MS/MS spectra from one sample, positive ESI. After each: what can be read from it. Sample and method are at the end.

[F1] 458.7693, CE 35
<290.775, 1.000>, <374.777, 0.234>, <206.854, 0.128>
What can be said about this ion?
Likely inorganic or metal-containing ion. It comes off at 10.6 min.

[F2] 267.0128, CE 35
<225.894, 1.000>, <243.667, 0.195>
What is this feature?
Likely inorganic or metal-containing ion. This scan alone may not settle the call. It comes off at 9.8 min.

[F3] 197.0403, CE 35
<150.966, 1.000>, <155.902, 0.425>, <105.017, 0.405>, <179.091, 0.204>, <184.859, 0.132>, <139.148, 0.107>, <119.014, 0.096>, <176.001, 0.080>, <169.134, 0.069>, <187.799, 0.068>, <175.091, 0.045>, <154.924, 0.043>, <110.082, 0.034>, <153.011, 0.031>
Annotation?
No confident match or formula. It comes off at 10.4 min.

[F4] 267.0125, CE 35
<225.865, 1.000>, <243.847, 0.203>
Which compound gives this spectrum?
Likely inorganic or metal-containing ion. This scan alone may not settle the call. It comes off at 9.8 min.

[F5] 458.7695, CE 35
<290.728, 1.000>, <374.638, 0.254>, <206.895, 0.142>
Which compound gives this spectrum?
Likely inorganic or metal-containing ion. It comes off at 10.7 min.

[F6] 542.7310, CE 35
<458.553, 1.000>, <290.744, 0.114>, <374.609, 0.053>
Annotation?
Likely inorganic or metal-containing ion. This scan alone may not settle the call. It comes off at 10.8 min.

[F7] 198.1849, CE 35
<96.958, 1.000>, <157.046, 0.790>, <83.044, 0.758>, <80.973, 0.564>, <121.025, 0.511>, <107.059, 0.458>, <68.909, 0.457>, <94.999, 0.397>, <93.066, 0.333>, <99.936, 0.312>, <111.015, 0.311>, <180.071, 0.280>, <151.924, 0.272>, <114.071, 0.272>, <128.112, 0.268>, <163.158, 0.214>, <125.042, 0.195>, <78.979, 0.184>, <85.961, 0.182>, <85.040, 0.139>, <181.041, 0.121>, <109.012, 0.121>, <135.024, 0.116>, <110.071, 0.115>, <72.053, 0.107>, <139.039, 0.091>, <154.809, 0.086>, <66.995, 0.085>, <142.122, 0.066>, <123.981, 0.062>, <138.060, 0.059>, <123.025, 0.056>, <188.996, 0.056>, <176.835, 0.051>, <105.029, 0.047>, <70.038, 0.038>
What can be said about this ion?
Best ion formula, uncertain: C12H24NO+. Much of the strong signal is not assigned to this ion. It comes off at 10.4 min.

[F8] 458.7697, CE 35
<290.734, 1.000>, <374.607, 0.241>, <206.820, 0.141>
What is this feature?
Likely inorganic or metal-containing ion. It comes off at 10.7 min.

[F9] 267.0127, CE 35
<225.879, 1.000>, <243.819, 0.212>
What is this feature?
Likely inorganic or metal-containing ion. This scan alone may not settle the call. It comes off at 9.7 min.

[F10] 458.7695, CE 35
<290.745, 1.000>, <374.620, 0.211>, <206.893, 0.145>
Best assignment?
Likely inorganic or metal-containing ion. This scan alone may not settle the call. It comes off at 10.7 min.

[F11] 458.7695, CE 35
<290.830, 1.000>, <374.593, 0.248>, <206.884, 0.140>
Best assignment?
Likely inorganic or metal-containing ion. This scan alone may not settle the call. It comes off at 10.7 min.

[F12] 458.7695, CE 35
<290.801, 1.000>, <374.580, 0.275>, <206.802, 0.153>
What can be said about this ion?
Likely inorganic or metal-containing ion. This scan alone may not settle the call. It comes off at 10.8 min.

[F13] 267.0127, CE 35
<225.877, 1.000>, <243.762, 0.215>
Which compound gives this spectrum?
Likely inorganic or metal-containing ion. It comes off at 9.9 min.

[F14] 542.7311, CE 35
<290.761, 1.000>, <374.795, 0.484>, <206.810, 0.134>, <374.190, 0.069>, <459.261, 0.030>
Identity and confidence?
Likely inorganic or metal-containing ion. It comes off at 10.7 min.

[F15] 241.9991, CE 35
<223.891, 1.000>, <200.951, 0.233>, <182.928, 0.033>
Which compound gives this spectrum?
Likely inorganic or metal-containing ion. The spectrum may be mixed. It comes off at 9.8 min.

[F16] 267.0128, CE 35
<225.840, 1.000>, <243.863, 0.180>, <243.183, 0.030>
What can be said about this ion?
Likely inorganic or metal-containing ion. This scan alone may not settle the call. It comes off at 9.7 min.

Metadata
Listed for the study as a whole: Petroselinum crispum, blank sample
Mass spectrometer: LTQ-FT (Thermo Fisher Scientific)
Sample: organism: Petroselinum crispum; tissue: shoot; cultivar: Paramount
Title: LC-MS analysis of parsley
Repository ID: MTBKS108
